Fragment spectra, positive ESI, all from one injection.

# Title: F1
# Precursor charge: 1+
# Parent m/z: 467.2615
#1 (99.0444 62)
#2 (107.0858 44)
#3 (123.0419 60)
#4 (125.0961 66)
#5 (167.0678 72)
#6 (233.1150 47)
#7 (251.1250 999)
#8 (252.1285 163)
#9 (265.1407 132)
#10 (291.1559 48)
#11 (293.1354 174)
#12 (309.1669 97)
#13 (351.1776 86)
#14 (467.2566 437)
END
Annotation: Ion formula probably C23H40NaO8+. The call may need more than this one scan. RT 3.7 min.
Peak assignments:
99.0444 C5H7O2+
107.0858 C8H11+
123.0419 C5H8NaO2+
167.0678 C7H12NaO3+
233.1150 C12H18NaO3+
251.1250 C12H20NaO4+
265.1407 C13H22NaO4+
291.1559 C15H24NaO4+
293.1354 C14H22NaO5+
309.1669 C15H26NaO5+
351.1776 C17H28NaO6+
467.2566 C23H40NaO8+ precursor

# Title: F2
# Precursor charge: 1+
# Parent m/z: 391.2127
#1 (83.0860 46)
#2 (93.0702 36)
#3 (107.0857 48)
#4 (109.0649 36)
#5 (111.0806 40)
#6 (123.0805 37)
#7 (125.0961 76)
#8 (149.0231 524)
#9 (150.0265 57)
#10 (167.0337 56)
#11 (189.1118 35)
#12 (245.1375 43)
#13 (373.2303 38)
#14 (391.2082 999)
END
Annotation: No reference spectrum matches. No formula scored well. Small ions: 111.0806 C7H11O+, 109.0649 C7H9O+, 107.0857 C8H11+, 93.0702 C7H9+, 83.0860 C6H11+. RT 3.7 min.

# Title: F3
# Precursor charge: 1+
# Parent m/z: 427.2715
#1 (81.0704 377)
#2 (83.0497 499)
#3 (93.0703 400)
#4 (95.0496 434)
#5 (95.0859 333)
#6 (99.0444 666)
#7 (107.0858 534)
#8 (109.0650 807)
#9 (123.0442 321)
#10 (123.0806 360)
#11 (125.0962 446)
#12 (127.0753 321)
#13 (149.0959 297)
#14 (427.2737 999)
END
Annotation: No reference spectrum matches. No formula scored well. Small ions: 127.0753 C7H11O2+, 123.0442 C7H7O2+, 109.0650 C7H9O+, 107.0858 C8H11+, 99.0444 C5H7O2+, 95.0859 C7H11+, 95.0496 C6H7O+, 93.0703 C7H9+, 83.0497 C5H7O+, 81.0704 C6H9+. RT 3.6 min.

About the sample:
Source given for the study: drinking fountain
Mass spectrometer: Q Exactive
Preparation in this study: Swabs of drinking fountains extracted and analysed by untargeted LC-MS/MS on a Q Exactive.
Setting: public drinking fountain
Material: drinking fountain swab
Study: Wide MS Course Human Habitat Group 5
